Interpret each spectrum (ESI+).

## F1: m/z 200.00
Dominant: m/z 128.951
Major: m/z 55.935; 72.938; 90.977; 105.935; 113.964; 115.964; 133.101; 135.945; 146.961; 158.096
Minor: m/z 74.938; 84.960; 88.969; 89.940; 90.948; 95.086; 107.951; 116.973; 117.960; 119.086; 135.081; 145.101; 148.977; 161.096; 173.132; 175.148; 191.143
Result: Reads as inorganic or metal-containing ion. A better scan would help confirm this. Eluted at 9.2 min.

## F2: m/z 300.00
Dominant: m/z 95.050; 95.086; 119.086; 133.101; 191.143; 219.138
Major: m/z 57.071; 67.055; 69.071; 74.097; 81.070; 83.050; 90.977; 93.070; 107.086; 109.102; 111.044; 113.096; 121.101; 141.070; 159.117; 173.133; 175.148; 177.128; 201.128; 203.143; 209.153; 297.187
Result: Small ions: 95.086 C7H11+, 95.050 C6H7O+, 93.070 C7H9+, 83.050 C5H7O+, 81.070 C6H9+, 74.097 C4H12N+, 69.071 C5H9+. Eluted at 9.2 min.

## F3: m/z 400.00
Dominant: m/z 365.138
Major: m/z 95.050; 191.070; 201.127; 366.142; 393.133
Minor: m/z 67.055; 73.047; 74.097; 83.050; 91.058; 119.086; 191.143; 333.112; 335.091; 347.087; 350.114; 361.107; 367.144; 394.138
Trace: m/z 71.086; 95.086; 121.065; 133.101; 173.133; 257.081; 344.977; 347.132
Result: Small ions: 95.050 C6H7O+, 83.050 C5H7O+, 74.097 C4H12N+. Eluted at 9.2 min.

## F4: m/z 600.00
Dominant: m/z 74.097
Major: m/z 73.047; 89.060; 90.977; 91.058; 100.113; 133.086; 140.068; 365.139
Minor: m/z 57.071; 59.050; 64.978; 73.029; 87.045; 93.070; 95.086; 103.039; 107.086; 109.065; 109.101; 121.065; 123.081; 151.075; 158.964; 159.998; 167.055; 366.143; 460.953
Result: Small ions: 133.086 C6H13O3+, 123.081 C8H11O+, 121.065 C8H9O+, 109.101 C8H13+, 109.065 C7H9O+, 107.086 C8H11+, 103.039 C4H7O3+, 100.113 C6H14N+, 93.070 C7H9+, 89.060 C4H9O2+, 87.045 C4H7O2+, 74.097 C4H12N+, 73.029 C3H5O2+, 59.050 C3H7O+. Commonly read as 133.086 (polyethylene glycol unit), 89.060 (polyethylene glycol unit), though other structures fit. Eluted at 9.2 min.

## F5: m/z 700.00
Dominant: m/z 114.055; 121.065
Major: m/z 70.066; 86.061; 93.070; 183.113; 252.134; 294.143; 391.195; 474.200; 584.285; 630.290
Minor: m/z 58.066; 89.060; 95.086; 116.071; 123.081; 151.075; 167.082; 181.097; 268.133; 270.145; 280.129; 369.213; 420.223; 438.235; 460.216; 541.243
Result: Small ions: 167.082 C8H11N2O2+, 123.081 C8H11O+, 121.065 C8H9O+, 116.071 C5H10NO2+, 114.055 C5H8NO2+, 95.086 C7H11+, 93.070 C7H9+, 89.060 C4H9O2+, 86.061 C4H8NO+, 70.066 C4H8N+. Commonly read as 70.066 (proline immonium), though other structures fit. Eluted at 9.3 min.

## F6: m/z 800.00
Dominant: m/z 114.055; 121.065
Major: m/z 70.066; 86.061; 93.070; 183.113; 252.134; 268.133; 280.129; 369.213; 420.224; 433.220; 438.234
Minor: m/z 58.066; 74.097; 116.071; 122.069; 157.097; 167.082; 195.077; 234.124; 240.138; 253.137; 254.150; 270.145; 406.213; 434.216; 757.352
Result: Small ions: 167.082 C8H11N2O2+, 157.097 C7H13N2O2+, 121.065 C8H9O+, 116.071 C5H10NO2+, 114.055 C5H8NO2+, 93.070 C7H9+, 86.061 C4H8NO+, 74.097 C4H12N+, 70.066 C4H8N+. Commonly read as 70.066 (proline immonium), though other structures fit. Eluted at 9.3 min.

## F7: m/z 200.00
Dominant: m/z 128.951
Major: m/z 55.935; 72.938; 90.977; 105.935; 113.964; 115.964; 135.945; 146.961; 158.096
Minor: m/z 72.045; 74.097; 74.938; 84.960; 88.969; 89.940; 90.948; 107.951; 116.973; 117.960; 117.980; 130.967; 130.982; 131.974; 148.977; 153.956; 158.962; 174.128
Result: Reads as inorganic or metal-containing ion. Eluted at 9.3 min.

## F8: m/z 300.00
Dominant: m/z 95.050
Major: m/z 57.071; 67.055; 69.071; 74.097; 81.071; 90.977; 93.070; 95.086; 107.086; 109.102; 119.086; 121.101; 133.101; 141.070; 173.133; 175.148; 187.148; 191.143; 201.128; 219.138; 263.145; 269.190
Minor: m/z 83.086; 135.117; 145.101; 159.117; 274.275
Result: Small ions: 95.086 C7H11+, 95.050 C6H7O+, 93.070 C7H9+, 83.086 C6H11+, 81.071 C6H9+, 74.097 C4H12N+, 69.071 C5H9+. Eluted at 9.3 min.

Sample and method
Instrument: Q Exactive HF
Preparation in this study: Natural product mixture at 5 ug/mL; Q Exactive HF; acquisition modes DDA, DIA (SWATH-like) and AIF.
Sample metadata: run type: standard; dose: 5 ug/mL; material: mixture of natural product standards; method: data-independent acquisition (DIA/SWATH), Q Exactive HF
Data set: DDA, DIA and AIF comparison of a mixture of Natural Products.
